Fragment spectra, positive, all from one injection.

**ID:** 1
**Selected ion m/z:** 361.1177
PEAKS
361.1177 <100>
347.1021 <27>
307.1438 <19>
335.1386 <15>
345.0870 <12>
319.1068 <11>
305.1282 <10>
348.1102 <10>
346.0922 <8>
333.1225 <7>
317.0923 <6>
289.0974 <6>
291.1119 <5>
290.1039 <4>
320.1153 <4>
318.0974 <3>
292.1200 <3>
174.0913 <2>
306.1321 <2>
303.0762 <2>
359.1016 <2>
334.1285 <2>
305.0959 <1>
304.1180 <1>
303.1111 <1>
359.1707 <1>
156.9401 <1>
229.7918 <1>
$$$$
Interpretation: Ion formula probably C21H17N2O4+. Confidence 0.59. Observed at 22.7 min.

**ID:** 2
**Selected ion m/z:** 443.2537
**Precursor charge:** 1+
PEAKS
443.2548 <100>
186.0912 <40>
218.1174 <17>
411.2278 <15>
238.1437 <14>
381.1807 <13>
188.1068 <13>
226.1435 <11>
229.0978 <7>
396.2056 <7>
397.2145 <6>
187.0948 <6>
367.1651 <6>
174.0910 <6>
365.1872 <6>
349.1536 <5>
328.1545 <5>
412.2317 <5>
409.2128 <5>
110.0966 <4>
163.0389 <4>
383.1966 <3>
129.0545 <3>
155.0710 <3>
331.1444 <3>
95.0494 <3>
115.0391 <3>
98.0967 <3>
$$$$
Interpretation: Ion C25H35N2O5+, likely [M+H]+ of C25H34N2O5; structure open. Confidence 0.89. Observed at 22.7 min.

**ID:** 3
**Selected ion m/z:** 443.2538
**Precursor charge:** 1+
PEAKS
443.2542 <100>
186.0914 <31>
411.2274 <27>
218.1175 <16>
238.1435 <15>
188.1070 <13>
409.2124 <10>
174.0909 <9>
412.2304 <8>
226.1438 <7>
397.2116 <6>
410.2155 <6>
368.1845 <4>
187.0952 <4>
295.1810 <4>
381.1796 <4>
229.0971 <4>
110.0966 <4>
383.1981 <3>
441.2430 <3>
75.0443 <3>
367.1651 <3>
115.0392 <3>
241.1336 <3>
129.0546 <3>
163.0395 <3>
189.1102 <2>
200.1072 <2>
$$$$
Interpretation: [M+H]+ of C25H34N2O5; a weak lead is CCOC12CCN3CC(CC)C(C(=COC)C(=O)OC)CC3C1=Nc1cccc(OC)c12 or something close to it. Confidence 0.50. Observed at 22.6 min.

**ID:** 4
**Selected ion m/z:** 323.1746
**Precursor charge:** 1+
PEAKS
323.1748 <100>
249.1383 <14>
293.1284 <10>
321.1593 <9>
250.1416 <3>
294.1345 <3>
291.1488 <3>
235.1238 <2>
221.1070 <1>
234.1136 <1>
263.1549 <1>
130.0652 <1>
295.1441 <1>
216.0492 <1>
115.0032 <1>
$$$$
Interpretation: Ion C20H23N2O2+, likely [M+H]+ of C20H22N2O2; structure open. Confidence 0.88. Observed at 22.7 min.

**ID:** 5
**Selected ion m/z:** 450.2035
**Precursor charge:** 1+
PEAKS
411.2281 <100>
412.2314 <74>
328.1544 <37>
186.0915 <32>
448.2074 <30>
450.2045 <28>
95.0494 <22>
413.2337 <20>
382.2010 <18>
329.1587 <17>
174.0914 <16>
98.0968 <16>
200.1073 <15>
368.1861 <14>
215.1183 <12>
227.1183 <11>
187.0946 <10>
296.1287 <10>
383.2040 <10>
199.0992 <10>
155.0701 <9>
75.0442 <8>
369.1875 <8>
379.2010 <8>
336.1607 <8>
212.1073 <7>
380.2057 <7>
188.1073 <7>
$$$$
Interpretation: Fragments with one fitting formula: 98.0968 C6H12N+, 95.0494 C6H7O+, 75.0442 C3H7O2+. Observed at 22.7 min.

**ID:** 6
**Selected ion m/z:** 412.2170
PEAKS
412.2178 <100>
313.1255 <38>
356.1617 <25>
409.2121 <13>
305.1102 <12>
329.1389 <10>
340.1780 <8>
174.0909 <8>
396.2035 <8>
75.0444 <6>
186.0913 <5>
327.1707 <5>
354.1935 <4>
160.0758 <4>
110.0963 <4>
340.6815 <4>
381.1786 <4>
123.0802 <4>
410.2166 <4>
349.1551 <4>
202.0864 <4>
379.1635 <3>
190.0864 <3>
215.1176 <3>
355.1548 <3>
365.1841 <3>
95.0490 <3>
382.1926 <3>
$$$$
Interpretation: Fragments with one fitting formula: 110.0963 C7H12N+, 75.0444 C3H7O2+. Observed at 22.7 min.

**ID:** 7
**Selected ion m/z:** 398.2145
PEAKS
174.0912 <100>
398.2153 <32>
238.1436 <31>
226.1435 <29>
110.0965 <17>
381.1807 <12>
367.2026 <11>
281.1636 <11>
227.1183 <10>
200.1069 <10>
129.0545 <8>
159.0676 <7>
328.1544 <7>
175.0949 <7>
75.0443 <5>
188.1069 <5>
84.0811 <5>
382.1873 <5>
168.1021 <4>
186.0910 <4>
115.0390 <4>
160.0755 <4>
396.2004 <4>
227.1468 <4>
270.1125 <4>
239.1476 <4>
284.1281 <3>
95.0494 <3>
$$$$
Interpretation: Ion C23H29N2O4+, likely [M+H]+ of C23H28N2O4; structure open. What was isolated is the M+1 isotope of that ion. Confidence 0.78. Observed at 22.6 min.

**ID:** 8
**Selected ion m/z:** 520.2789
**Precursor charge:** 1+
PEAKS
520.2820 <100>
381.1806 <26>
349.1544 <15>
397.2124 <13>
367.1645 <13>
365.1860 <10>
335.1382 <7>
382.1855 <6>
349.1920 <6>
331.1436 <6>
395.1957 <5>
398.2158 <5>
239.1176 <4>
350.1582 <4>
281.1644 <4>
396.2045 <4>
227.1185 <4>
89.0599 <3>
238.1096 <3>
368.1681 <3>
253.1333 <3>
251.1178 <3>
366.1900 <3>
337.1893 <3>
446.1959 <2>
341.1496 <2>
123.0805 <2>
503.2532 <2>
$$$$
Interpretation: Formula candidates: C23H43N3O8P+ (97% of fragment height). Fragments with one fitting formula: 89.0599 C4H9O2+. Observed at 22.6 min.

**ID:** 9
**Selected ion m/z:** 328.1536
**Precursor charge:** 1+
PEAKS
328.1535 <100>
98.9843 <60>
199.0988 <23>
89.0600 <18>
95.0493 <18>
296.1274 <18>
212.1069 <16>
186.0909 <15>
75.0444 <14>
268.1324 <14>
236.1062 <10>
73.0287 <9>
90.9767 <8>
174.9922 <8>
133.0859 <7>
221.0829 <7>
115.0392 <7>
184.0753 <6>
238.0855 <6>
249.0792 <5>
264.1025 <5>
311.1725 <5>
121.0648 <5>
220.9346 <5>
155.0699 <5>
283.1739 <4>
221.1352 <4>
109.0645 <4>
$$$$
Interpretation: Ion C19H22NO4+, likely [M+H]+ of C19H21NO4; structure open. Confidence 0.80. Observed at 22.7 min.

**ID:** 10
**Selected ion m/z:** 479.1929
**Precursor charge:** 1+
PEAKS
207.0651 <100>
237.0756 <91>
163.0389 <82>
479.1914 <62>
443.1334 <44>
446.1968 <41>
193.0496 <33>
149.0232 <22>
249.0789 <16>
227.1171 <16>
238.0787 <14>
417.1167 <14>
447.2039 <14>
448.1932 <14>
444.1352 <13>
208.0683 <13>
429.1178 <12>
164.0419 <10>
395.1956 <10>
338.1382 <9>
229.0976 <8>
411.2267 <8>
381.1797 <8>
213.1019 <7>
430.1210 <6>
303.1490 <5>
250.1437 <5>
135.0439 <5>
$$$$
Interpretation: Assigned ions: 237.0756 C12H13O5+, 207.0651 C11H11O4+, 163.0389 C9H7O3+. Ion formula probably C25H27N4O6+. Confidence 0.55. Observed at 22.7 min.

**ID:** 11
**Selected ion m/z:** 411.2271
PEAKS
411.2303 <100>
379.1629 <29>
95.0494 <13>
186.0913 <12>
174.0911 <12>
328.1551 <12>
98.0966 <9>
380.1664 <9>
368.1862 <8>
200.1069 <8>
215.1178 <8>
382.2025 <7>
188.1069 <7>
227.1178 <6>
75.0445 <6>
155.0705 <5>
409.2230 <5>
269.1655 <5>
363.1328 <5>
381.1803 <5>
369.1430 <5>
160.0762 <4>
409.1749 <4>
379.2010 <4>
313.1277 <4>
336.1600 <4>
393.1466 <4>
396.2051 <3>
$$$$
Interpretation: Neutral losses: CH4O to 379.2010. Fragments with one fitting formula: 98.0966 C6H12N+, 95.0494 C6H7O+, 75.0445 C3H7O2+. Observed at 22.6 min.

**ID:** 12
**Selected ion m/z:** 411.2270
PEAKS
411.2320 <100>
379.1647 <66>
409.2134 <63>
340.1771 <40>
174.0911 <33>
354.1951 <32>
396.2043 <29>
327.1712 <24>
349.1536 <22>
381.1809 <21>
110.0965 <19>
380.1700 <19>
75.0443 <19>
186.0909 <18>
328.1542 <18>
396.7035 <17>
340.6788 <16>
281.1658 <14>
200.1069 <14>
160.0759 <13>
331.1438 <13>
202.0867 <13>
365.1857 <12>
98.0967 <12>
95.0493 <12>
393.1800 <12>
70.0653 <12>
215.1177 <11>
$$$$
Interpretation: Neutral losses: C2H6O to 365.1857. Fragments with one fitting formula: 110.0965 C7H12N+, 98.0967 C6H12N+, 75.0443 C3H7O2+. Observed at 22.7 min.

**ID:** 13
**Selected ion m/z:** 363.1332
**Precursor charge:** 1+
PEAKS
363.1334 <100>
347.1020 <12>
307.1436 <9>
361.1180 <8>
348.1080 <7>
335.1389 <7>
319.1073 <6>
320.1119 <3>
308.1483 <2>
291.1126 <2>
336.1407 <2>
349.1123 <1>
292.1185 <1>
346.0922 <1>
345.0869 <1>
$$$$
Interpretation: Neutral losses: CO to 335.1389. Observed at 22.6 min.

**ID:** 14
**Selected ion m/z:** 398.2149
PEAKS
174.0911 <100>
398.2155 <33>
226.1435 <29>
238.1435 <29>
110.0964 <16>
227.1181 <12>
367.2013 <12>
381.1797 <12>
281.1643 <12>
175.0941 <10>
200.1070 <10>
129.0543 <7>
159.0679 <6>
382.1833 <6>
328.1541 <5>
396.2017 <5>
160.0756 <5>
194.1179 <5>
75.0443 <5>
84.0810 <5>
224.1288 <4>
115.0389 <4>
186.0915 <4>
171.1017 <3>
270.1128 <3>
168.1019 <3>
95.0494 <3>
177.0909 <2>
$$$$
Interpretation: Ion C23H29N2O4+, likely [M+H]+ of C23H28N2O4; structure open. What was isolated is the M+1 isotope of that ion. Confidence 0.79. Observed at 22.7 min.

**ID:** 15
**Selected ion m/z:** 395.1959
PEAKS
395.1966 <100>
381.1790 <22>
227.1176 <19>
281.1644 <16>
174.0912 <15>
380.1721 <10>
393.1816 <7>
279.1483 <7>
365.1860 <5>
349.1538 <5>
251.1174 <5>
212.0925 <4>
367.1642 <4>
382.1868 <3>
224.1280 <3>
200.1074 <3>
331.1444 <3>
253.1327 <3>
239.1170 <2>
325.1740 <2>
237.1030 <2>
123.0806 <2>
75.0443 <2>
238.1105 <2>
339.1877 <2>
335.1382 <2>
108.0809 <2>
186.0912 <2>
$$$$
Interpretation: Ion C23H27N2O4+, likely [M+H]+ of C23H26N2O4; structure open. Confidence 0.86. Observed at 22.7 min.

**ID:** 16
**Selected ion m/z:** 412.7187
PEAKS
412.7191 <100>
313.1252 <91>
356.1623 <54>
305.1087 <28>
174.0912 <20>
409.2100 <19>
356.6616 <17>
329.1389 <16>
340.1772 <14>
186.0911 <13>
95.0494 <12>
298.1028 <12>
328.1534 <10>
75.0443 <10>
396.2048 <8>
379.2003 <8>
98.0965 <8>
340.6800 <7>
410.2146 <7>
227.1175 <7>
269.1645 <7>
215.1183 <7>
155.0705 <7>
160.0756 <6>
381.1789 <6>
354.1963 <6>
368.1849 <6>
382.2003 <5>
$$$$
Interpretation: Fragments with one fitting formula: 98.0965 C6H12N+, 95.0494 C6H7O+, 75.0443 C3H7O2+. Observed at 22.7 min.

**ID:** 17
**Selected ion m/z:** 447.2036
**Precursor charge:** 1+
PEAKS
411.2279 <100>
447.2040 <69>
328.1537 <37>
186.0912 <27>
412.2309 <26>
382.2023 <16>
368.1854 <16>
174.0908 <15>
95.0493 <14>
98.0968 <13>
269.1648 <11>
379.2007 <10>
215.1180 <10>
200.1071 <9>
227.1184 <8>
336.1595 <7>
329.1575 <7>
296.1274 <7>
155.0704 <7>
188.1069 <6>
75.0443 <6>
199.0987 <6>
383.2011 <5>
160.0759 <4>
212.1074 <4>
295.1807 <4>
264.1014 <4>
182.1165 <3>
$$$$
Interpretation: Ion formula probably C24H32ClN2O4+. Confidence 0.75. Observed at 22.7 min.

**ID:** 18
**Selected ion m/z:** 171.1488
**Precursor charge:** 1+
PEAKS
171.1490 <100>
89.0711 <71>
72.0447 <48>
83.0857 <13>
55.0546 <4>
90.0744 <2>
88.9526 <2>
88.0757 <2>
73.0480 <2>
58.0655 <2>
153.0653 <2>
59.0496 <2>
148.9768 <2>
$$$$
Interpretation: Fragments: 89.0711 C3H9N2O+, 83.0857 C6H11+, 72.0447 C3H6NO+, 55.0546 C4H7+. Ion C9H19N2O+, likely [M+H]+ of C9H18N2O; structure open. Confidence 0.90. Observed at 22.7 min.
Structure candidates for C9H18N2O [M+H]+, most likely first: 3-Cyclohexyl-1,1-dimethylurea, CN(C)C(=O)NC1CCCCC1 (14%) | none of these (86%)

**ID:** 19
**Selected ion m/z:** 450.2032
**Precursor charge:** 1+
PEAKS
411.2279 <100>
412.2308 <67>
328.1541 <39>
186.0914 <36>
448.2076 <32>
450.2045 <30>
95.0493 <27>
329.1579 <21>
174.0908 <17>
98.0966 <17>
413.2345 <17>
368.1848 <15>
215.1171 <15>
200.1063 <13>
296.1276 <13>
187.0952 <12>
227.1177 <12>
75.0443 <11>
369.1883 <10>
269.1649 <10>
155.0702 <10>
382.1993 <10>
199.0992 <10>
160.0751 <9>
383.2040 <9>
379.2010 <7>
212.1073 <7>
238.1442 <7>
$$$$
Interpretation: Fragments with one fitting formula: 98.0966 C6H12N+, 75.0443 C3H7O2+. Observed at 22.7 min.

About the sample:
Sample origin: Mitragyna speciosa
Mass spectrometer: Q Exactive Plus
Sample: strain: red vein; method: positive mode, Q Exactive Plus; material: leaf
Project: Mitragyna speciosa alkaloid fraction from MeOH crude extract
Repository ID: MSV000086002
